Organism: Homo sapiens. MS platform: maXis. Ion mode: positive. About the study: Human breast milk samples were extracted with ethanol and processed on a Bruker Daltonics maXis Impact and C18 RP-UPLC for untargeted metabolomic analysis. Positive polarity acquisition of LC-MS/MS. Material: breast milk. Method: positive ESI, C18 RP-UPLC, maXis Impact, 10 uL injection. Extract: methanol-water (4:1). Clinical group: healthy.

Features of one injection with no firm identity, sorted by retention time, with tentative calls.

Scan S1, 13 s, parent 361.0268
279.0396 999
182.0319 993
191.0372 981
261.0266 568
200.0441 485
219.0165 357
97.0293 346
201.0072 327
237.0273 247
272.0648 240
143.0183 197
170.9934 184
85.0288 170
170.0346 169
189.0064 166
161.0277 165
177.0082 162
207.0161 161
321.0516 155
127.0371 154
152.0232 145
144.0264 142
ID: Probably not a sample metabolite as such: calcium adduct ion, CaC15H14N2O4Cl+. Confidence 0.60.

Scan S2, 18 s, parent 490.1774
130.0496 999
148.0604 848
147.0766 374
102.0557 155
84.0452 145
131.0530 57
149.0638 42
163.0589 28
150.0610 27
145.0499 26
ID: Probably not a sample metabolite as such: magnesium adduct ion, MgC17H30N4O11+. Confidence 0.56.

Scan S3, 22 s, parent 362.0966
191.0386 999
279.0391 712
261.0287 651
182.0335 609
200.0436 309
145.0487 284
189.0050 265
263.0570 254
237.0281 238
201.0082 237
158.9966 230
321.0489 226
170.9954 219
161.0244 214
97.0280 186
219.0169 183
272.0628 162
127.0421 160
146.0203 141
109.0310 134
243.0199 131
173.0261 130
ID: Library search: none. No confident formula. Precursor loses C6H10O5 to 200.0436, C6H12O6 to 182.0335.

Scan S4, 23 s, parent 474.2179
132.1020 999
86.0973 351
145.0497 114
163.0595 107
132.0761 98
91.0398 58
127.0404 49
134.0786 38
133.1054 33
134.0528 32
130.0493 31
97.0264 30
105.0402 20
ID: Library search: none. No confident formula. Small ions: 145.0497 C6H9O4+, 132.1020 C6H14NO2+.

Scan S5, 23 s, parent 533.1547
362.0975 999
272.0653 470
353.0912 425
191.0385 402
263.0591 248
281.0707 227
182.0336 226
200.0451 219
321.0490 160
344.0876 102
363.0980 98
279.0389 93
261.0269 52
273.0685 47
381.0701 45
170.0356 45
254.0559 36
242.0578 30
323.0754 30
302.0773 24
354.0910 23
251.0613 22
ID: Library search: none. Formula candidates: C20H29N4O11S+ (94% of fragment height). Precursor loses C6H12O6 to 353.0912.

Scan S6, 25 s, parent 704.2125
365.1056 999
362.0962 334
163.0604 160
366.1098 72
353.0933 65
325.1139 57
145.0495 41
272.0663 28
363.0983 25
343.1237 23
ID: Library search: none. Formula candidates: C26H39N3NaO18+ (100% of fragment height). Small ions: 163.0604 C6H11O5+. Often a marker: 163.0604 (hexose oxonium); isomers are possible.

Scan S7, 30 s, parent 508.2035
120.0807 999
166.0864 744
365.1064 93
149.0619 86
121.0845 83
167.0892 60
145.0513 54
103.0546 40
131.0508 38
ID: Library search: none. No confident formula. Small ions: 145.0513 C7H5N4+, 120.0807 C8H10N+. Often a marker: 120.0807 (phenylalanine immonium); isomers are possible.

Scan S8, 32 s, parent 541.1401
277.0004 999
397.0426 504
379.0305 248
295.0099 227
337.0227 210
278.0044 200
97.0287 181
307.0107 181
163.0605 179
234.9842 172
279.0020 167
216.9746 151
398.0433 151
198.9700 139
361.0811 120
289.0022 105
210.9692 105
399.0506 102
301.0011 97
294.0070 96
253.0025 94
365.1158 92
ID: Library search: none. No confident formula. Small ions: 163.0605 C6H11O5+, 97.0287 C5H5O2+. Often a marker: 163.0605 (hexose oxonium); isomers are possible.

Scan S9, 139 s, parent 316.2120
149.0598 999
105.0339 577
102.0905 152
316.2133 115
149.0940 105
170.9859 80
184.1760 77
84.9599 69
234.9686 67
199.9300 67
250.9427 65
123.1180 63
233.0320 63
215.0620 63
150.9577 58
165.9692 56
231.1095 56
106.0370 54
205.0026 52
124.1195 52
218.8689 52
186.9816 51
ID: Likely formula C16H29NO5 ([M+H]+, ion C16H30NO5+). This scan alone may not settle the call. Confidence 0.83.
Peak assignments: 316.2133 C16H30NO5+ precursor; 149.0598 C9H9O2+; 105.0339 C7H5O+; 102.0905 C5H12NO+
Structure candidates for C16H29NO5 [M+H]+, most likely first: COC(=O)CCC(=O)OCCN1C(C)(C)CC(O)CC1(C)C: 17%; COC(=O)CCC(=O)OC1CC(C)(C)N(CCO)C(C)(C)C1 (in silico): 4%; something else: 79%

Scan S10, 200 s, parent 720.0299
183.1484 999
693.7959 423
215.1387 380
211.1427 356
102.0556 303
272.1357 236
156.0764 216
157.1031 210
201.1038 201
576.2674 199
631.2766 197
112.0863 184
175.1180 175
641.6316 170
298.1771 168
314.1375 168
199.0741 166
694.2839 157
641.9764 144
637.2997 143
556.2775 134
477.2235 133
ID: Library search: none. No confident formula. Small ions: 156.0764 C6H10N3O2+, 102.0556 C4H8NO2+.

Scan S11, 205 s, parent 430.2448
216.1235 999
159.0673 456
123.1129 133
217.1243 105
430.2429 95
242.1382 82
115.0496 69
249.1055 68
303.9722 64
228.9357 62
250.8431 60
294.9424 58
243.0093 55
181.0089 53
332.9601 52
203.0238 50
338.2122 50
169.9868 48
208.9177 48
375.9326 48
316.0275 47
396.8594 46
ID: Tentative composition C21H36NO8+. This scan alone may not settle the call. Confidence 0.80.
Peak assignments: 430.2429 C21H36NO8+ precursor; 242.1382 C12H20NO4+; 216.1235 C10H18NO4+; 159.0673 C10H9NO+•

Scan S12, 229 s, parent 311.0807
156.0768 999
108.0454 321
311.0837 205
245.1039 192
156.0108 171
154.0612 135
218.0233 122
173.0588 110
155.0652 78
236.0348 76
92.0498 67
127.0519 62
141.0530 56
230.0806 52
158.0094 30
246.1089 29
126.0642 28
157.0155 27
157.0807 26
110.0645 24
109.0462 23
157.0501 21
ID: [M+H]+ of C12H14N4O4S, probably Sulfadimethoxine, COc1cc(NS(=O)(=O)c2ccc(N)cc2)nc(OC)n1. Class: Benzene and substituted derivatives. Confidence 0.77.
Peak assignments: 311.0837 C12H15N4O4S+ precursor; 245.1039 C12H13N4O2+ loss of H2O2S; 218.0233 C6H8N3O4S+ (piece *S(=O)(=O)Nc1cc(OC)nc(OC)n1); 173.0588 C9H7N3O+•; 156.0768 C6H10N3O2+ (piece *Nc1cc(OC)nc(OC)n1); 156.0108 C6H6NO2S+ (piece *S(=O)(=O)c1ccc(N)cc1); 154.0612 C6H8N3O2+ (piece *Nc1cc(OC)nc(OC)n1); 108.0454 C6H6NO+; 92.0498 C6H6N+ (piece *c1ccc(N)cc1)
Structure candidates for C12H14N4O4S [M+H]+, most likely first: Sulfadimethoxine, COc1cc(NS(=O)(=O)c2ccc(N)cc2)nc(OC)n1: 77%; sulphamoprine, COc1cc(OC)nc(NS(=O)(=O)c2ccc(N)cc2)n1: 9%; Sulfadoxine, COc1ncnc(NS(=O)(=O)c2ccc(N)cc2)c1OC: 5%; something else: 9%

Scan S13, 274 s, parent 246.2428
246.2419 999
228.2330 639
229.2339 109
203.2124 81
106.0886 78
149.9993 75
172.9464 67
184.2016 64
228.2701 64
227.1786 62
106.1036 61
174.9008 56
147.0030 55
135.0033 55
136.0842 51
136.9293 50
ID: Likely formula C14H31NO2 ([M+H]+, ion C14H32NO2+). Confidence 0.81.
Peak assignments: 246.2419 C14H32NO2+ precursor; 228.2330 C14H30NO+ loss of H2O

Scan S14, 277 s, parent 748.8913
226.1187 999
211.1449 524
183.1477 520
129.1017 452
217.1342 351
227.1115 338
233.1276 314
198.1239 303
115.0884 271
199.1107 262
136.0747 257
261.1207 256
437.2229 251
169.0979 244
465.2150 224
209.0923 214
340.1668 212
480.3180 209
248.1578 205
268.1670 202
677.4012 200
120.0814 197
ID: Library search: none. No confident formula. Small ions: 169.0979 C8H13N2O2+, 120.0814 C8H10N+. Often a marker: 120.0814 (phenylalanine immonium); isomers are possible.

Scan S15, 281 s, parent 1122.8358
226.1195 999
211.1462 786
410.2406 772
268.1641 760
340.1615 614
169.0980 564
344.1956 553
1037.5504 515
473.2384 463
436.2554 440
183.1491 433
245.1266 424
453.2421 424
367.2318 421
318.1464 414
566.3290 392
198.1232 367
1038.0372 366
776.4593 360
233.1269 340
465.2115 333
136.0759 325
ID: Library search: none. No confident formula. Small ions: 136.0759 C8H10NO+. Often a marker: 136.0759 (tyrosine immonium); isomers are possible.

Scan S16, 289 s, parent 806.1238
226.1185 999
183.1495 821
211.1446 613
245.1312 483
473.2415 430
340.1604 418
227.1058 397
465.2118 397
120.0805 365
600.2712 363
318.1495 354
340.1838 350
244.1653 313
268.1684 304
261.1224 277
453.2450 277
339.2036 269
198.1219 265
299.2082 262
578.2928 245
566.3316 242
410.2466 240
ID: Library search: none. No confident formula. Small ions: 120.0805 C8H10N+. Often a marker: 120.0805 (phenylalanine immonium); isomers are possible.

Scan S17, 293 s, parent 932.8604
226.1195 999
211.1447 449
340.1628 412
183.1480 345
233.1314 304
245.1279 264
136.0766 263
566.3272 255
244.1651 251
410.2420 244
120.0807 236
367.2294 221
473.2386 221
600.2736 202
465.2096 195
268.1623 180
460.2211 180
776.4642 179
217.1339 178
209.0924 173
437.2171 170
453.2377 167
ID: Tentative composition C59H114NO6+. This scan alone may not settle the call.

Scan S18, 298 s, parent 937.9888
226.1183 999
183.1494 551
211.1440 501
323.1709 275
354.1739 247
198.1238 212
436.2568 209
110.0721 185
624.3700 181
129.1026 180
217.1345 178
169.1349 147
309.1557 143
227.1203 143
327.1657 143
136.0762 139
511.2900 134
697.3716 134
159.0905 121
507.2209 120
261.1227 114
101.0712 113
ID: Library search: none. No confident formula. Small ions: 136.0762 C8H10NO+, 129.1026 C6H13N2O+, 101.0712 C4H9N2O+.

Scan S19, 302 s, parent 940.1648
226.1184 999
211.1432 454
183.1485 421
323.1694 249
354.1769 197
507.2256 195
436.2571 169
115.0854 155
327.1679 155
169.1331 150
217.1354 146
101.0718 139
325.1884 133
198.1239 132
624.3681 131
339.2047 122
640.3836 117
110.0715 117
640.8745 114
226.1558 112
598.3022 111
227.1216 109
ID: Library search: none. No confident formula. Small ions: 110.0715 C5H8N3+.

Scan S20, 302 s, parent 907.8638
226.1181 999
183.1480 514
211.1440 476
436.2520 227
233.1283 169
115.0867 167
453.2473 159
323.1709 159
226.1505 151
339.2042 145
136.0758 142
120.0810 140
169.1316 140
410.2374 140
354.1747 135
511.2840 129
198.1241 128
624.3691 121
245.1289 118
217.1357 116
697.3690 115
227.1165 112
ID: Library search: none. No confident formula. Small ions: 136.0758 C8H10NO+, 120.0810 C8H10N+, 115.0867 C5H11N2O+.

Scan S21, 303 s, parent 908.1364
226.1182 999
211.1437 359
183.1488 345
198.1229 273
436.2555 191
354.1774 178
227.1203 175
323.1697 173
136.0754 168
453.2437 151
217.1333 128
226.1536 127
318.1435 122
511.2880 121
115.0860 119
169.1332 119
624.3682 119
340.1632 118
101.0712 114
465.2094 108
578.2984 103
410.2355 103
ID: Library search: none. No confident formula. Small ions: 136.0754 C8H10NO+, 101.0712 C4H9N2O+. Often a marker: 136.0754 (tyrosine immonium); isomers are possible.

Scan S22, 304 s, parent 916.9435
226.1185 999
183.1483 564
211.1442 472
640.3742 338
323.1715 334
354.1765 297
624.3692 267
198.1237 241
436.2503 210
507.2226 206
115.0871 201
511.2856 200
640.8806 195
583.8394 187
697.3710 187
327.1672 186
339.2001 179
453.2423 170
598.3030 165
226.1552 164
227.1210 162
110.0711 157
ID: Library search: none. No confident formula. Small ions: 115.0871 C5H11N2O+, 110.0711 C5H8N3+. Often a marker: 110.0711 (histidine immonium); isomers are possible.
